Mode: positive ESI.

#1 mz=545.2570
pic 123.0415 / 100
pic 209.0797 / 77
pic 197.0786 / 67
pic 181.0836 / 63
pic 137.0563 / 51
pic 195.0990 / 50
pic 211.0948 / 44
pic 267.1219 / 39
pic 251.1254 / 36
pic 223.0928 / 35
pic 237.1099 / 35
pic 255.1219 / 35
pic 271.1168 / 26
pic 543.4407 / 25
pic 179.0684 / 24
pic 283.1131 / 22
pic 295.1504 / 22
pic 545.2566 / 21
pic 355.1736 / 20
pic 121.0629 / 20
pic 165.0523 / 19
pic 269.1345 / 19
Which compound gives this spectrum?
Candidate ion formulas, none certain: C24H42NaO12+ (96% of fragment height). Retention 8.8 min.

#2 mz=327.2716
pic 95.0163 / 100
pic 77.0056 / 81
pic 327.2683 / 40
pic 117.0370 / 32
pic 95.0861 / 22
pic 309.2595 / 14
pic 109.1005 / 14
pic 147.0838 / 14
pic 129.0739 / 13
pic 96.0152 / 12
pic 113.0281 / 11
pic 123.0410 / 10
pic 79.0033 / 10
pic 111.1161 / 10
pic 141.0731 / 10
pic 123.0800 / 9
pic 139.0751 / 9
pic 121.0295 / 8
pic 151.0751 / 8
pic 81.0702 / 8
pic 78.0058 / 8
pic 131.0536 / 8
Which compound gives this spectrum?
Precursor loses H2O to 309.2595. Small ions: 111.1161 C8H15+, 95.0861 C7H11+, 81.0702 C6H9+. Retention 5.8 min.

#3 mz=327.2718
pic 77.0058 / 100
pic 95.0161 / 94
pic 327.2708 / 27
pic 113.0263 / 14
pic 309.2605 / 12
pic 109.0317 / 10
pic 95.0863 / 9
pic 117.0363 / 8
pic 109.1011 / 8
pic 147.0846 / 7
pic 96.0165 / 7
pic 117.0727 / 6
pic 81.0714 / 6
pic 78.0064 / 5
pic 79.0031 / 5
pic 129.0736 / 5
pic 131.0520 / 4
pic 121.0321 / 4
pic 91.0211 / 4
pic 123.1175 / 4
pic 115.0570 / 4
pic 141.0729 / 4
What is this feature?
Precursor loses H2O to 309.2605. Small ions: 109.1011 C8H13+, 95.0863 C7H11+. Retention 7.2 min.

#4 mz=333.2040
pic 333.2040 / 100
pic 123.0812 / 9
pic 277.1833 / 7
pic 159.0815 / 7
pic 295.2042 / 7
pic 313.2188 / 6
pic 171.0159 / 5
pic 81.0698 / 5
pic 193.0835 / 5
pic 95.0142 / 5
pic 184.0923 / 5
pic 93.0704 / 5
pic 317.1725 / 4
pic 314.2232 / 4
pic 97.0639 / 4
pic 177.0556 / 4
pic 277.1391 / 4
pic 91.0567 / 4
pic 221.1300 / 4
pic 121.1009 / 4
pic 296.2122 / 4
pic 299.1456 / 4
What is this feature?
Tentative composition C18H30NaO4+. Retention 5.2 min.

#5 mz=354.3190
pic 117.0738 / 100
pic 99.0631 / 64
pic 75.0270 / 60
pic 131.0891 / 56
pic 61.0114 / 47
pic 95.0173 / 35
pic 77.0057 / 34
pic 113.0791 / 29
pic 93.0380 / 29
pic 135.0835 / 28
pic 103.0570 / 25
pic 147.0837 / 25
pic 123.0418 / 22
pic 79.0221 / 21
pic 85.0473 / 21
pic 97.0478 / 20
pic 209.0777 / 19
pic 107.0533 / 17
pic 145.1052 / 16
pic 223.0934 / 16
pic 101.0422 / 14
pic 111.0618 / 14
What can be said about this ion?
No annotation. Retention 8.7 min.

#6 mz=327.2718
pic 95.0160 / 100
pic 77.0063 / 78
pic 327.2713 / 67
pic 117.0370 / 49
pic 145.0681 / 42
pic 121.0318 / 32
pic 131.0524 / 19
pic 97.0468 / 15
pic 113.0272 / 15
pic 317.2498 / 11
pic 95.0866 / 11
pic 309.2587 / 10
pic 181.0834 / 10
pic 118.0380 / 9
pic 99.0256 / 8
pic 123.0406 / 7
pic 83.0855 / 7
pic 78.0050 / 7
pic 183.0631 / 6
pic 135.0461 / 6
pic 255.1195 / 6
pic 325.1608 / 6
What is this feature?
Small ions: 95.0866 C7H11+, 83.0855 C6H11+. Retention 7.7 min.

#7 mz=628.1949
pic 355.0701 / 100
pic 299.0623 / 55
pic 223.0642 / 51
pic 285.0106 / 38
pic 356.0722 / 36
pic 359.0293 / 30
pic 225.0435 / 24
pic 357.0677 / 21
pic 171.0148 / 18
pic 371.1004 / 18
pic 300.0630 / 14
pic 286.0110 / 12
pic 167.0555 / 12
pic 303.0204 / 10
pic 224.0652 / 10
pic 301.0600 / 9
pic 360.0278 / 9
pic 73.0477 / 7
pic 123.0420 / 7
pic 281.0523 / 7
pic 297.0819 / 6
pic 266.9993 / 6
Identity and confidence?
Likely siloxane background ion. Retention 8.8 min.

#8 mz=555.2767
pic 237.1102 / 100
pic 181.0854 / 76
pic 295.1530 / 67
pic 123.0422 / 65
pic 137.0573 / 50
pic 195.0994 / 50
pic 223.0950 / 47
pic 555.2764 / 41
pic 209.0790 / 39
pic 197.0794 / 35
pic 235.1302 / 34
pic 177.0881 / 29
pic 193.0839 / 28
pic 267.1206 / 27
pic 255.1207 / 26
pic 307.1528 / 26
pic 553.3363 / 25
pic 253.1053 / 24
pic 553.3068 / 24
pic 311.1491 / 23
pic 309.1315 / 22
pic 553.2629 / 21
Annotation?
Candidate ion formulas, none certain: C26H44NaO11+ (92% of fragment height). Retention 8.7 min.

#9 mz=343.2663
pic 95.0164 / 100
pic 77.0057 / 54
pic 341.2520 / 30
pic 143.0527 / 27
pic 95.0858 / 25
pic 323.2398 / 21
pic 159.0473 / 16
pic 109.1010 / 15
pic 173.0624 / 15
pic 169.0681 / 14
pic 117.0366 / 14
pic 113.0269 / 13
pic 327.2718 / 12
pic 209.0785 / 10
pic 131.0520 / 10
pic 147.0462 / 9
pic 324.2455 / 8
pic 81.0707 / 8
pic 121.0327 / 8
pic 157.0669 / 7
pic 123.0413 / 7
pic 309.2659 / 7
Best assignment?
Small ions: 109.1010 C8H13+, 95.0858 C7H11+, 81.0707 C6H9+. Retention 7.0 min.

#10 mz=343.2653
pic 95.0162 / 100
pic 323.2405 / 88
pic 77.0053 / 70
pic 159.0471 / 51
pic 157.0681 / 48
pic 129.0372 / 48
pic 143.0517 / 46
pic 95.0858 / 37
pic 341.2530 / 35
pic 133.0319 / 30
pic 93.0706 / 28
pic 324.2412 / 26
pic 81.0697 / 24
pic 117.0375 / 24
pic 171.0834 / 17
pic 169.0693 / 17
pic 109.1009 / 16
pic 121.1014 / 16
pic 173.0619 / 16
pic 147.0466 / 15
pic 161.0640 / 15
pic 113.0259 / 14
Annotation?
Small ions: 121.1014 C9H13+, 109.1009 C8H13+, 95.0858 C7H11+, 93.0706 C7H9+, 81.0697 C6H9+. Retention 6.5 min.

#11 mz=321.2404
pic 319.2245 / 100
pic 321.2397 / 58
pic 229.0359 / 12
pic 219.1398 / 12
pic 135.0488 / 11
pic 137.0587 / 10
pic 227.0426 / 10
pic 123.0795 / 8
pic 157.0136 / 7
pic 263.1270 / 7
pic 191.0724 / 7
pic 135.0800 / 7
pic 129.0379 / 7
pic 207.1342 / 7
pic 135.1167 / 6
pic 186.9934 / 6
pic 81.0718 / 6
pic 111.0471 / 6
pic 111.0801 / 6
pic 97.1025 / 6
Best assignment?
Small ions: 135.1167 C10H15+, 97.1025 C7H13+. Candidate ion formulas, none certain: C20H33O3+ (49% of fragment height). Retention 6.0 min.

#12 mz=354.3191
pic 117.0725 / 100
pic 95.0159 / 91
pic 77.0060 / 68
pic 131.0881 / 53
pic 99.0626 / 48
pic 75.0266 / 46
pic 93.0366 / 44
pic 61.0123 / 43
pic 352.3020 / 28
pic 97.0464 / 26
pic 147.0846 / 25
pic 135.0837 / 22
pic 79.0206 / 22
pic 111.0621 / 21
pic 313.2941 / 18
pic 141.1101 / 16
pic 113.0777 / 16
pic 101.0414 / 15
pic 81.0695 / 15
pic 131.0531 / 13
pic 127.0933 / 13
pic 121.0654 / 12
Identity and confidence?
Small ions: 81.0695 C6H9+. Retention 7.7 min.

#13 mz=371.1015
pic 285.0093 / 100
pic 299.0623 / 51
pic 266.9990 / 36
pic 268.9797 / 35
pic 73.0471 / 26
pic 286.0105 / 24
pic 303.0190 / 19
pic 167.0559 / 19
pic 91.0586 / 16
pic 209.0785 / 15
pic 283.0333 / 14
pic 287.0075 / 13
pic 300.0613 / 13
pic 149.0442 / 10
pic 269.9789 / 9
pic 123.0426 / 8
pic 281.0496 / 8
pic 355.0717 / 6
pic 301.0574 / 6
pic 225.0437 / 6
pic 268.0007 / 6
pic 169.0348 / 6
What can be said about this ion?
Likely siloxane background ion. Retention 8.8 min.

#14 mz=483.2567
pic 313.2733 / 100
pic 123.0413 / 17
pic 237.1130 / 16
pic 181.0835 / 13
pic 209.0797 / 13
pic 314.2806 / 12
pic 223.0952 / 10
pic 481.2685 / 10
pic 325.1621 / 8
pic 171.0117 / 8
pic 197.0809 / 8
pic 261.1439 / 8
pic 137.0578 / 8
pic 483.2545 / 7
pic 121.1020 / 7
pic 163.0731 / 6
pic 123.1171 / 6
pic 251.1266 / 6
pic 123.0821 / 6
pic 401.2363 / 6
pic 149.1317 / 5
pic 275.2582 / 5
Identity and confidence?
Small ions: 123.1171 C9H15+, 121.1020 C9H13+. Retention 6.6 min.

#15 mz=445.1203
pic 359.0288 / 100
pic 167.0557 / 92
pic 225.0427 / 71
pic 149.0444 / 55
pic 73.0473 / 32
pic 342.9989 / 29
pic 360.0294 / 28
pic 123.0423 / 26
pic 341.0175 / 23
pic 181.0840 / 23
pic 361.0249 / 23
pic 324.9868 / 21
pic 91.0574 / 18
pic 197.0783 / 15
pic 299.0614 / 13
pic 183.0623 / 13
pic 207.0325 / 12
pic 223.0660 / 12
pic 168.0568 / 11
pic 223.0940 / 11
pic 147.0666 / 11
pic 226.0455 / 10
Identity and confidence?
Likely siloxane background ion. Retention 8.9 min.

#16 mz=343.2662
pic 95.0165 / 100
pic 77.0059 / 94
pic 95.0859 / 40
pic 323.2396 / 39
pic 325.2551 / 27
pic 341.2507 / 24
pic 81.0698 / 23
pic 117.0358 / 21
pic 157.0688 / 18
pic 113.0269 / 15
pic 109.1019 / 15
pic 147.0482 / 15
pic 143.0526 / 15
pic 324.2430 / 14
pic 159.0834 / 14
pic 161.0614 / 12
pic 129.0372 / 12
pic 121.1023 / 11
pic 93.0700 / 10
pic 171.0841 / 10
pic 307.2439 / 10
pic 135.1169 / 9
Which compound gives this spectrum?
Precursor loses H2O to 325.2551. Small ions: 135.1169 C10H15+, 121.1023 C9H13+, 109.1019 C8H13+, 95.0859 C7H11+, 93.0700 C7H9+, 81.0698 C6H9+. Candidate ion formulas, none certain: C20H39O2S+ (88% of fragment height). Retention 5.4 min.

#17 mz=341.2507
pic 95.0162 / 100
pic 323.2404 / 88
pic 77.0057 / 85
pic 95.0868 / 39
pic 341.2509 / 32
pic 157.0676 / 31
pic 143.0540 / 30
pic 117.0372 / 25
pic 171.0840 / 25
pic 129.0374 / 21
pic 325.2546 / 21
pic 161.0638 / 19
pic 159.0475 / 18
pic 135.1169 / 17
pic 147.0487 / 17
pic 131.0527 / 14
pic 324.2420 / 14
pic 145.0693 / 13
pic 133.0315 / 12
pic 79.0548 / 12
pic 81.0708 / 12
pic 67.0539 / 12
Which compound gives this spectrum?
Precursor loses H2O to 323.2404. Small ions: 135.1169 C10H15+, 95.0868 C7H11+, 81.0708 C6H9+, 79.0548 C6H7+, 67.0539 C5H7+. Candidate ion formulas, none certain: C20H37O2S+ (91% of fragment height). Retention 6.0 min.

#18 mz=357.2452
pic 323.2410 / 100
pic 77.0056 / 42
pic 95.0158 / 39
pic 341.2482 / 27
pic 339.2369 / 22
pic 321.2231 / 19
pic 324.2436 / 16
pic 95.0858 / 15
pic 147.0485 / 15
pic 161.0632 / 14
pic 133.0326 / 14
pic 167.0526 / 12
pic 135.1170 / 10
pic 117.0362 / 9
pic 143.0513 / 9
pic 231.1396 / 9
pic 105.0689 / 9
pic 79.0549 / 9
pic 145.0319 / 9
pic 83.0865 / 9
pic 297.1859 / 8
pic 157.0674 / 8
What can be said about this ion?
Precursor loses 2 H2O to 321.2231. Small ions: 135.1170 C10H15+, 95.0858 C7H11+, 83.0865 C6H11+, 79.0549 C6H7+. Candidate ion formulas, none certain: C20H37O3S+ (89% of fragment height). Retention 6.1 min.

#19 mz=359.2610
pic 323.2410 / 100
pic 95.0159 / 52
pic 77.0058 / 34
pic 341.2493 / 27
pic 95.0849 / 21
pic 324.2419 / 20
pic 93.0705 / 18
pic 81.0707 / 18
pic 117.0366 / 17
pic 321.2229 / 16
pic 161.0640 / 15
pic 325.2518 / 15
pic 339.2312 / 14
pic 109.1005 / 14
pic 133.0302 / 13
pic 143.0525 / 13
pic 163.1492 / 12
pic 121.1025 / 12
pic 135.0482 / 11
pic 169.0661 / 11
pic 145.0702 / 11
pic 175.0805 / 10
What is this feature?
Precursor loses H2O to 341.2493, 2 H2O to 323.2410. Candidate ion formulas, none certain: C20H39O3S+ (82% of fragment height). If C20H39O3S+: main product ions: 341.2493 C20H37O2S+, 323.2410 C20H35OS+, 163.1492 C12H19+, 161.0640 C7H13O2S+, 143.0525 C7H11OS+, 135.0482 C5H11O2S+, 121.1025 C9H13+, 117.0366 C5H9OS+, 109.1005 C8H13+, 95.0849 C7H11+, 95.0159 C2H7O2S+, 93.0705 C7H9+, 81.0707 C6H9+, 77.0058 C2H5OS+. Retention 5.7 min.

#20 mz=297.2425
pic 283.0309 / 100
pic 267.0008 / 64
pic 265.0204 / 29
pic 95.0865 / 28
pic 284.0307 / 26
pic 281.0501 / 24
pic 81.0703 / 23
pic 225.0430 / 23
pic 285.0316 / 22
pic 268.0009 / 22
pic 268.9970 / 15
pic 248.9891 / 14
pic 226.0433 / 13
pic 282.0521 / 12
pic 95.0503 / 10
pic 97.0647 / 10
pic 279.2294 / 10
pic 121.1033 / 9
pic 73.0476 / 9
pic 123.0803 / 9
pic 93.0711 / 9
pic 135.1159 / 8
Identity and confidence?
Ion formula C18H33O3+; adduct and structure open. Much of the strong signal is not assigned to this ion. Retention 6.0 min.

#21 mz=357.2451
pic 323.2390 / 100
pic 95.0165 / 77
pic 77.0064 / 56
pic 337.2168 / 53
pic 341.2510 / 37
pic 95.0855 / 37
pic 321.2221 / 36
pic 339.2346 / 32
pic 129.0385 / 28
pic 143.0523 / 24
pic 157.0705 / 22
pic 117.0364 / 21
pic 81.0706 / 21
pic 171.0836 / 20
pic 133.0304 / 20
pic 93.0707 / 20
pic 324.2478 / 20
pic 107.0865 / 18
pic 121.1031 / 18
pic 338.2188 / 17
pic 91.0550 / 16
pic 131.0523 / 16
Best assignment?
Precursor loses H2O to 339.2346, 2 H2O to 321.2221. Small ions: 107.0865 C8H11+, 95.0855 C7H11+, 93.0707 C7H9+, 91.0550 C7H7+, 81.0706 C6H9+. Candidate ion formulas, none certain: C20H37O3S+ (68% of fragment height). Retention 5.5 min.

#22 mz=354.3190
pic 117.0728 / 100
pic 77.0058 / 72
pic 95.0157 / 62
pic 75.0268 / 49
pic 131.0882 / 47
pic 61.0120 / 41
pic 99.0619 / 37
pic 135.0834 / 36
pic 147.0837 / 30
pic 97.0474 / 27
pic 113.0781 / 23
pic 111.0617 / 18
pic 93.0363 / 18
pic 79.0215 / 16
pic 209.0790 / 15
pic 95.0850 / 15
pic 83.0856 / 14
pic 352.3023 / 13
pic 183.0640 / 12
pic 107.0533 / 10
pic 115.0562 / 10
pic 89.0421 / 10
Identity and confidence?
Small ions: 83.0856 C6H11+. Retention 7.1 min.

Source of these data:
Mass spectrometer: maXis
Run type: blank
Method: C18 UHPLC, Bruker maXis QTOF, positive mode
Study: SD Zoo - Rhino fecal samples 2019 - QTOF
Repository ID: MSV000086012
